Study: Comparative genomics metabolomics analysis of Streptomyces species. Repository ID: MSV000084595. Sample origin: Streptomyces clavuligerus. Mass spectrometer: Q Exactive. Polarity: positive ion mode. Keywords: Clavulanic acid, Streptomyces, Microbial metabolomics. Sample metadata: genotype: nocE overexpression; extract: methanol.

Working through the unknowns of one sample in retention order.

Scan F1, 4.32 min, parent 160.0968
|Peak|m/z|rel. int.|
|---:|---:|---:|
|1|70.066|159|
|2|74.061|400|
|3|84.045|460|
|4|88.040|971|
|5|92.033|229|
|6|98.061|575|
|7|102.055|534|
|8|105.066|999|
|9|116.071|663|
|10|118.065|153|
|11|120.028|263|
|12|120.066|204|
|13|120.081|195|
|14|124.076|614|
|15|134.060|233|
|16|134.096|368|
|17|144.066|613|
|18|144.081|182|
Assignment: Ion C7H14NO3+, likely [M+H]+ of C7H13NO3; structure open.
Peak assignments: 70.066: C4H8N+; 74.061: C3H8NO+; 84.045: C4H6NO+; 88.040: C3H6NO2+; 92.033: C2H6NO3+; 98.061: C5H8NO+; 102.055: C4H8NO2+; 116.071: C5H10NO2+; 120.066: C4H10NO3+; 124.076: C7H10NO+; 144.066: C6H10NO3+

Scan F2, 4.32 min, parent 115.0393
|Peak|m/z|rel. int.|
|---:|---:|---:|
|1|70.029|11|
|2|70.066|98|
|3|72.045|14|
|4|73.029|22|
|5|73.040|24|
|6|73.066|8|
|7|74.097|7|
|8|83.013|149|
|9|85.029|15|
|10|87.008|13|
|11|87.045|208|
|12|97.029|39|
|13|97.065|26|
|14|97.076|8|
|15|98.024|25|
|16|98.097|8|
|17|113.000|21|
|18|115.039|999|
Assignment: Losses from the precursor: H2O to 97.029, CO to 87.045, CH4O to 83.013, C2H2O to 73.029. By mass alone: 97.029 C5H5O2+, 87.045 C4H7O2+, 87.008 C3H3O3+, 85.029 C4H5O2+, 83.013 C4H3O2+.

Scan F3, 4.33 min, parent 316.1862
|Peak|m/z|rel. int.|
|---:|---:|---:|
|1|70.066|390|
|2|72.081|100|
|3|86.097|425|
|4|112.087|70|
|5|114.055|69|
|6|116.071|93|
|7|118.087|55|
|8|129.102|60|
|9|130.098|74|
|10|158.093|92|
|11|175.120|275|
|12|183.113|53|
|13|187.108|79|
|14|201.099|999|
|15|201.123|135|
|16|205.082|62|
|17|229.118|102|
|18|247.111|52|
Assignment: Best ion formula, uncertain: C14H26N3O5+. This scan alone may not settle the call.
Peak assignments: 70.066: C4H8N+; 72.081: C4H10N+; 86.097: C5H12N+; 112.087: C5H10N3+; 114.055: C5H8NO2+; 116.071: C5H10NO2+; 118.087: C5H12NO2+; 129.102: C6H13N2O+; 130.098: C5H12N3O+; 158.093: C6H12N3O2+; 183.113: C9H15N2O2+; 187.108: C8H15N2O3+; 201.123: C9H17N2O3+; 205.082: C7H13N2O5+; 229.118: C10H17N2O4+

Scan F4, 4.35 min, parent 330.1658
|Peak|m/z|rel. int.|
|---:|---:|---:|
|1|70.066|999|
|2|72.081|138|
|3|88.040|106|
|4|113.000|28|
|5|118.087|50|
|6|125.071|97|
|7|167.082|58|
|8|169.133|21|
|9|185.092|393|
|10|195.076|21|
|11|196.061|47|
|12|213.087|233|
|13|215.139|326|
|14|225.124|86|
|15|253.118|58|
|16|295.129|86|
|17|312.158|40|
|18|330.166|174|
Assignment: [M+H]+ of C14H23N3O6; a weak lead is Asp-Pro-Val, CC(C)C(NC(=O)C1CCCN1C(=O)C(N)CC(=O)O)C(=O)O or something close to it. Class: Carboxylic acids and derivatives.
Peak assignments: 70.066: C4H8N+; 72.081: C4H10N+; 88.040: C3H6NO2+; 118.087: C5H12NO2+; 125.071: C6H9N2O+; 167.082: C8H11N2O2+; 185.092: C8H13N2O3+; 196.061: C9H10NO4+; 213.087: C9H13N2O4+; 215.139: C10H19N2O3+; 225.124: C11H17N2O3+; 253.118: C12H17N2O4+; 295.129: C14H19N2O5+; 330.166: precursor
Possible structures for C14H23N3O6 [M+H]+ (probability): Asp-Pro-Val, CC(C)C(NC(=O)C1CCCN1C(=O)C(N)CC(=O)O)C(=O)O, p=68%; not listed, p=32%

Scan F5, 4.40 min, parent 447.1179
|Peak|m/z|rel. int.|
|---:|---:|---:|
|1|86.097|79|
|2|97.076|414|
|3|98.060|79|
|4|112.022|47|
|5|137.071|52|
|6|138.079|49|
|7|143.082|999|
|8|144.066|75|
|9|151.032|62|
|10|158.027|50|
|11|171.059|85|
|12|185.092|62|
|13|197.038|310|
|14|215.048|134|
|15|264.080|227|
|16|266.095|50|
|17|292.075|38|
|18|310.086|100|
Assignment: Tentatively Cephamycin C, COC1(NC(=O)CCCC(N)C(=O)O)C(=O)N2C(C(=O)O)=C(COC(N)=O)CSC21 (C16H22N4O9S, [M+H]+).
Peak assignments: 86.097: C5H12N+; 97.076: C5H9N2+; 98.060: C5H8NO+; 112.022: C5H6NS+; 137.071: C7H9N2O+; 143.082: C6H11N2O2+; 144.066: C6H10NO3+; 151.032: C7H7N2S+; 158.027: C6H8NO2S+; 171.059: C7H11N2OS+; 185.092: C8H13N2O3+; 215.048: C8H11N2O3S+; 264.080: C12H14N3O2S+; 266.095: C12H16N3O2S+; 310.086: C13H16N3O4S+
Possible structures for C16H22N4O9S [M+H]+ (probability): Cephamycin C, COC1(NC(=O)CCCC(N)C(=O)O)C(=O)N2C(C(=O)O)=C(COC(N)=O)CSC21, p=69%; not listed, p=31%

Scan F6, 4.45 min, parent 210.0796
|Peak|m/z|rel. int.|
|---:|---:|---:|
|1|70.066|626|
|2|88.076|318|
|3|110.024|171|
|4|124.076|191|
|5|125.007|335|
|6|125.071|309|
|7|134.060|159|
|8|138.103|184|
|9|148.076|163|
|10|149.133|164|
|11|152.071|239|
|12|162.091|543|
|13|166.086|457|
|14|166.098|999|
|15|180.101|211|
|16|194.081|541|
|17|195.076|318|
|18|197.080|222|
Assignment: Best ion formula, uncertain: C7H16NO4S+. This scan alone may not settle the call. Some main peaks are unassigned, so the spectrum may be mixed.

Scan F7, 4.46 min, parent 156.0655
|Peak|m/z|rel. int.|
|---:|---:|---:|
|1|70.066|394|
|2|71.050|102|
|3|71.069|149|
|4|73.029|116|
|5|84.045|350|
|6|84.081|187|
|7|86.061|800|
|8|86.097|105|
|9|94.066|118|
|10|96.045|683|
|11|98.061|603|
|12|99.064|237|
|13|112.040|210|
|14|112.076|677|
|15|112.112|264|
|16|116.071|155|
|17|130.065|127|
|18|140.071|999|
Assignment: The ion is C7H10NO3+.
Peak assignments: 70.066: C4H8N+; 71.050: C4H7O+; 73.029: C3H5O2+; 84.045: C4H6NO+; 84.081: C5H10N+; 86.061: C4H8NO+; 94.066: C6H8N+; 96.045: C5H6NO+; 98.061: C5H8NO+; 112.040: C5H6NO2+; 112.076: C6H10NO+

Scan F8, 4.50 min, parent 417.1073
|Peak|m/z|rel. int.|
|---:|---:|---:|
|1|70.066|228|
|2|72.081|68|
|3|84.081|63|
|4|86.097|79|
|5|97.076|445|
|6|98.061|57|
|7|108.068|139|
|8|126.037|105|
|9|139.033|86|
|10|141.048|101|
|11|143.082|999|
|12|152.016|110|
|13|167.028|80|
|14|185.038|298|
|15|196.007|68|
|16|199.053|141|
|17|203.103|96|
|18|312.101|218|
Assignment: [M+H]+ of C15H20N4O8S; a weak lead is O-Carbamoyl-deacetylcephalosporin C, NC(=O)OCC1=C(C(=O)O)N2C(=O)C(NC(=O)CCCC(N)C(=O)O)C2SC1 or something close to it. Class: Lactams.
Peak assignments: 70.066: C4H8N+; 72.081: C4H10N+; 84.081: C5H10N+; 86.097: C5H12N+; 97.076: C5H9N2+; 98.061: C5H8NO+; 108.068: C6H8N2+•; 126.037: C6H8NS+; 139.033: C6H7N2S+; 141.048: C6H9N2S+; 143.082: C6H11N2O2+; 152.016: C7H6NOS+; 167.028: C7H7N2OS+; 196.007: C8H6NO3S+; 199.053: C8H11N2O2S+; 203.103: C8H15N2O4+
Possible structures for C15H20N4O8S [M+H]+ (probability): O-Carbamoyl-deacetylcephalosporin C, NC(=O)OCC1=C(C(=O)O)N2C(=O)C(NC(=O)CCCC(N)C(=O)O)C2SC1, p=43%; not listed, p=57%

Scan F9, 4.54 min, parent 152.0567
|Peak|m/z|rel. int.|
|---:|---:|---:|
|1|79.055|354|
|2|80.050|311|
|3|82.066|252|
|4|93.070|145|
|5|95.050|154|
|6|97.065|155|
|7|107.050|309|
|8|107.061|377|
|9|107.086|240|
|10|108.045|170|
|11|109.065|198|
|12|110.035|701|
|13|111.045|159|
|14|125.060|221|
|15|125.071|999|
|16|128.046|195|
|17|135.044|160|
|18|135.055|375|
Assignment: Best ion formula, uncertain: C5H6N5O+. Some main peaks are unassigned, so the spectrum may be mixed.

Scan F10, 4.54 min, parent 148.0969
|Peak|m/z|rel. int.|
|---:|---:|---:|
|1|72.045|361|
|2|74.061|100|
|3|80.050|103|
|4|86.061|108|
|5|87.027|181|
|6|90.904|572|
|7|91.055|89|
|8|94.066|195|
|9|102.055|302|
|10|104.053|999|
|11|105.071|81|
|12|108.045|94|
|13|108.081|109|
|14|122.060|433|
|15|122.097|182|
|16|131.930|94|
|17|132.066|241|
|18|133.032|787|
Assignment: The ion is C6H14NO3+. Some main peaks are unassigned, so the spectrum may be mixed.

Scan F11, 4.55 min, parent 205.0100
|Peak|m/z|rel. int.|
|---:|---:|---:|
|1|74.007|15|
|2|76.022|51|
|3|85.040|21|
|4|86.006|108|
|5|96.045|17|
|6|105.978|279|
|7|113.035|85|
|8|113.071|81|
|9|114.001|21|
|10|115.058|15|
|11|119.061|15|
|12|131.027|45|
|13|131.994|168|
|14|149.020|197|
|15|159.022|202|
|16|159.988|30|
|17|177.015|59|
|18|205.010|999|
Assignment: [M+H]+ of C6H8N2O2S2; a weak lead is 3,4-dithia-7,9-diazabicyclo[4.2.2]decane-8,10-dione, O=C1NC2CSSCC1NC2=O or something close to it.
Peak assignments: 74.007: C2H4NS+; 76.022: C2H6NS+; 85.040: C3H5N2O+; 86.006: C3H4NS+; 96.045: C5H6NO+; 105.978: C2H4NS2+; 113.035: C4H5N2O2+; 113.071: C5H9N2O+; 114.001: C4H4NOS+; 131.027: C4H7N2OS+; 131.994: C4H6NS2+; 149.020: C4H9N2S2+; 159.022: C5H7N2O2S+; 159.988: C5H6NOS2+; 177.015: C5H9N2OS2+; 205.010: precursor
Possible structures for C6H8N2O2S2 [M+H]+ (probability): 3,4-dithia-7,9-diazabicyclo[4.2.2]decane-8,10-dione, O=C1NC2CSSCC1NC2=O, p=52%; not listed, p=48%

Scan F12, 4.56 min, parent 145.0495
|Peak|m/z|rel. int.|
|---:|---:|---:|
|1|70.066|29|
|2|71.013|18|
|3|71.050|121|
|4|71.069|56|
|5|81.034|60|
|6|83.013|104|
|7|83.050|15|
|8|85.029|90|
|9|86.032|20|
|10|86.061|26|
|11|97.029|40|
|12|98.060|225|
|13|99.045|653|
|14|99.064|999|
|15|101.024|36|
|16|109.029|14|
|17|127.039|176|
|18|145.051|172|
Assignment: Best ion formula, uncertain: C6H9O4+.

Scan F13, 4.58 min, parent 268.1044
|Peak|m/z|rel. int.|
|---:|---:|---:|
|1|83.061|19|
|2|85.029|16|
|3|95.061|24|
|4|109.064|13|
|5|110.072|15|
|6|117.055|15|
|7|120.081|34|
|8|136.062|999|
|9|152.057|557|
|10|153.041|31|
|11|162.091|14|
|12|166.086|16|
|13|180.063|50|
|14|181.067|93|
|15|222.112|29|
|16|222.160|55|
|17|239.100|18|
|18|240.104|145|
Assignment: Tentatively Adenosine, Nc1ncnc2c1ncn2C1OC(CO)C(O)C1O (C10H13N5O4, [M+H]+). Class: Purine nucleosides.
Peak assignments: 136.062: C5H6N5+; 152.057: C5H6N5O+
Possible structures for C10H13N5O4 [M+H]+ (probability): Adenosine, Nc1ncnc2c1ncn2C1OC(CO)C(O)C1O, p=65%; not listed, p=35%

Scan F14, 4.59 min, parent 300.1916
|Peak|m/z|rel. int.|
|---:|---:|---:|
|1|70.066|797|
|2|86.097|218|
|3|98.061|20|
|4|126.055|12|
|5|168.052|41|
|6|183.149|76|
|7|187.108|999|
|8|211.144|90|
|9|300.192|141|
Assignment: Ion C14H26N3O4+, likely [M+H]+ of C14H25N3O4; structure open. Class: Carboxylic acids and derivatives.
Peak assignments: 70.066: C4H8N+; 86.097: C5H12N+; 183.149: C10H19N2O+; 187.108: C8H15N2O3+; 211.144: C11H19N2O2+; 300.192: precursor
Possible structures for C14H25N3O4 [M+H]+ (probability): Ile-Pro-Ala, CCC(C)C(N)C(=O)N1CCCC1C(=O)NC(C)C(=O)O, p=16%; Leu-Pro-Ala, CC(C)CC(N)C(=O)N1CCCC1C(=O)NC(C)C(=O)O, p=11%; not listed, p=73%

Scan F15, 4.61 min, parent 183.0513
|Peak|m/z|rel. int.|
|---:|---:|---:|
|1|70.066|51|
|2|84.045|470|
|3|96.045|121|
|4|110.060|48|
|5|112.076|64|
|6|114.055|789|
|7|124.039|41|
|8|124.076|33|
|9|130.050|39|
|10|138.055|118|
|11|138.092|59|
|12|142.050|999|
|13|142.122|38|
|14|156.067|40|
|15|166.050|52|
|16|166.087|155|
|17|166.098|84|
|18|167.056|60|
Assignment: The ion is C6H7N4O3+. This scan alone may not settle the call.

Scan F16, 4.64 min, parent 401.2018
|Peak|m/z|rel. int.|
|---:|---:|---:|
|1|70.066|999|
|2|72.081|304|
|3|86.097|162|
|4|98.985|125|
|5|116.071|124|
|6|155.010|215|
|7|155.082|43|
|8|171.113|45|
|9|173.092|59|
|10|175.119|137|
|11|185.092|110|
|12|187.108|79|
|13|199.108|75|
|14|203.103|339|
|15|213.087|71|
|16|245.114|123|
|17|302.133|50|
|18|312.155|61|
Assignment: Ion C17H29N4O7+, likely [M+H]+ of C17H28N4O7; structure open. This scan alone may not settle the call.
Peak assignments: 70.066: C4H8N+; 72.081: C4H10N+; 86.097: C5H12N+; 116.071: C5H10NO2+; 155.082: C7H11N2O2+; 171.113: C8H15N2O2+; 173.092: C7H13N2O3+; 175.119: C6H15N4O2+; 185.092: C8H13N2O3+; 187.108: C8H15N2O3+; 199.108: C9H15N2O3+; 203.103: C8H15N2O4+; 213.087: C9H13N2O4+; 245.114: C10H17N2O5+; 312.155: C14H22N3O5+
Possible structures for C17H28N4O7 [M+H]+ (probability): CC(C)C(N)C(=O)NCC(=O)N1CCCC1C(=O)NC(CCC(=O)O)C(=O)O (in silico), p=12%; not listed, p=88%

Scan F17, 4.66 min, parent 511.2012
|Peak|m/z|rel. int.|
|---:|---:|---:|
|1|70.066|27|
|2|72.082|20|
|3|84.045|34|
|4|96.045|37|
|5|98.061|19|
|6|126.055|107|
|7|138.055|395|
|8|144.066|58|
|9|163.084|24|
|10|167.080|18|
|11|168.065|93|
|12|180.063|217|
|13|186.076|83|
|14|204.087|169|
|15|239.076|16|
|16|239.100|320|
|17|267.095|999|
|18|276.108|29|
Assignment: By mass alone: 168.065 C8H10NO3+, 144.066 C6H10NO3+, 138.055 C7H8NO2+, 126.055 C6H8NO2+.

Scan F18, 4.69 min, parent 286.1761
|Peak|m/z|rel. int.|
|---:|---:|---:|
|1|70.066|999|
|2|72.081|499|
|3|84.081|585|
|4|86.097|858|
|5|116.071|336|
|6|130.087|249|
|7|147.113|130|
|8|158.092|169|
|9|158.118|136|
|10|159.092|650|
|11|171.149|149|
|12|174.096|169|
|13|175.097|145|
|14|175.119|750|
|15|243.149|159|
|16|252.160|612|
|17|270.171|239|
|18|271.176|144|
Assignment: Best ion formula, uncertain: C13H24N3O4+.
Peak assignments: 70.066: C4H8N+; 72.081: C4H10N+; 84.081: C5H10N+; 86.097: C5H12N+; 116.071: C5H10NO2+; 130.087: C6H12NO2+; 147.113: C6H15N2O2+; 158.092: C6H12N3O2+; 158.118: C8H16NO2+; 159.092: C10H11N2+; 171.149: C9H19N2O+; 175.097: C8H15O4+

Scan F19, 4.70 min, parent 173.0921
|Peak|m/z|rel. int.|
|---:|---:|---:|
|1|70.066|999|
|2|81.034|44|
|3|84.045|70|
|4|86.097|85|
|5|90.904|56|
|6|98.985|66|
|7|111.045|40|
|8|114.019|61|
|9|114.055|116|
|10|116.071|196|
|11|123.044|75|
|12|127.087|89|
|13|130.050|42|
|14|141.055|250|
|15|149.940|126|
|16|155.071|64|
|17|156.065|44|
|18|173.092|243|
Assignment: Ion C7H13N2O3+, likely [M+H]+ of C7H12N2O3; structure open. Class: Carboxylic acids and derivatives.
Peak assignments: 70.066: C4H8N+; 81.034: C5H5O+; 84.045: C4H6NO+; 86.097: C5H12N+; 111.045: C6H7O2+; 114.019: C4H4NO3+; 114.055: C5H8NO2+; 116.071: C5H10NO2+; 127.087: C6H11N2O+; 130.050: C5H8NO3+; 156.065: C7H10NO3+; 173.092: precursor

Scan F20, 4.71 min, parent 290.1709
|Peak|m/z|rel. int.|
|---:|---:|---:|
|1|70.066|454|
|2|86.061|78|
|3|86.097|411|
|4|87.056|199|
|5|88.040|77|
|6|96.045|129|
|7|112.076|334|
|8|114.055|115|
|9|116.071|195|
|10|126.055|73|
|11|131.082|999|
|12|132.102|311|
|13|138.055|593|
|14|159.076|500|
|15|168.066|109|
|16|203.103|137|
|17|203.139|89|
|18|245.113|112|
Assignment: Best ion formula, uncertain: C12H24N3O5+.
Peak assignments: 70.066: C4H8N+; 86.061: C4H8NO+; 86.097: C5H12N+; 87.056: C3H7N2O+; 88.040: C3H6NO2+; 96.045: C5H6NO+; 112.076: C6H10NO+; 114.055: C5H8NO2+; 116.071: C5H10NO2+; 126.055: C6H8NO2+; 131.082: C5H11N2O2+; 132.102: C6H14NO2+; 138.055: C7H8NO2+; 159.076: C6H11N2O3+; 203.103: C8H15N2O4+; 203.139: C9H19N2O3+; 245.113: C10H17N2O5+

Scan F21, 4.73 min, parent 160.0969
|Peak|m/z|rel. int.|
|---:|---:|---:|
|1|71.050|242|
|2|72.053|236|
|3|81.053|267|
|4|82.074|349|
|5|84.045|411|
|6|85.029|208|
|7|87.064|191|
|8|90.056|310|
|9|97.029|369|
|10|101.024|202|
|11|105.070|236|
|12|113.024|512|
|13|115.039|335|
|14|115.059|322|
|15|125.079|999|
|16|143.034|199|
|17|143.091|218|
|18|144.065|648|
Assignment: Ion C7H14NO3+, likely [M+H]+ of C7H13NO3; structure open. Some main peaks are unassigned, so the spectrum may be mixed.

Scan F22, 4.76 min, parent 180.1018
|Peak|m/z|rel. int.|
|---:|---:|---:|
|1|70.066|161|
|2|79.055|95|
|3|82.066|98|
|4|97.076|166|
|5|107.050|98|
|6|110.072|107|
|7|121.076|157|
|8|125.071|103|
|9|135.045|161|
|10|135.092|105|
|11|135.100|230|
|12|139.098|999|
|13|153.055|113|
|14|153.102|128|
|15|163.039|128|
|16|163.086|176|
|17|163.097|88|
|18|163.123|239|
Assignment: Best ion formula, uncertain: C10H14NO2+. Some main peaks are unassigned, so the spectrum may be mixed.

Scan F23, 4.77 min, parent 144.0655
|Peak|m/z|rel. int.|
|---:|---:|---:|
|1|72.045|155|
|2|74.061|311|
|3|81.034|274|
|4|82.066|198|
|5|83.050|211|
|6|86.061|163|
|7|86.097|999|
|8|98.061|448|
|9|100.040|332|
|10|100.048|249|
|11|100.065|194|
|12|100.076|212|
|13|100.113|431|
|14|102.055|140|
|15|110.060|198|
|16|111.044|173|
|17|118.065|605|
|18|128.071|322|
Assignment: The ion is C6H10NO3+.

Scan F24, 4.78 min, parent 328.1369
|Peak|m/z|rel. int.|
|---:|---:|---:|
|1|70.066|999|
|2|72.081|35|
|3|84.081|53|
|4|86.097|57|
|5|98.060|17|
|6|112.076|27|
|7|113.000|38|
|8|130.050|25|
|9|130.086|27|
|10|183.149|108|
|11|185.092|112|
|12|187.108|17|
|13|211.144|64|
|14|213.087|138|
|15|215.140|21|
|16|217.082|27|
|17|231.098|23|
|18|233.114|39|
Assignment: By mass alone: 86.097 C5H12N+, 84.081 C5H10N+.

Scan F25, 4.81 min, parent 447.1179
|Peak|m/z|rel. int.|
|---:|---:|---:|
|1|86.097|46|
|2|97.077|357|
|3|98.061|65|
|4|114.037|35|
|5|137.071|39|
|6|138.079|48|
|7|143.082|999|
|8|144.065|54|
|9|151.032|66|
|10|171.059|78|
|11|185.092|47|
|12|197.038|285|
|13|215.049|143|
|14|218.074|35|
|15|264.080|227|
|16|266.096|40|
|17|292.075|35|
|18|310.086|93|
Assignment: Tentatively Cephamycin C, COC1(NC(=O)CCCC(N)C(=O)O)C(=O)N2C(C(=O)O)=C(COC(N)=O)CSC21 (C16H22N4O9S, [M+H]+).
Peak assignments: 86.097: C5H12N+; 97.077: C5H9N2+; 98.061: C5H8NO+; 143.082: C6H11N2O2+; 144.065: C6H10NO3+; 151.032: C7H7N2S+; 171.059: C7H11N2OS+; 185.092: C8H13N2O3+; 264.080: C12H14N3O2S+; 310.086: C13H16N3O4S+
Possible structures for C16H22N4O9S [M+H]+ (probability): Cephamycin C, COC1(NC(=O)CCCC(N)C(=O)O)C(=O)N2C(C(=O)O)=C(COC(N)=O)CSC21, p=69%; not listed, p=31%
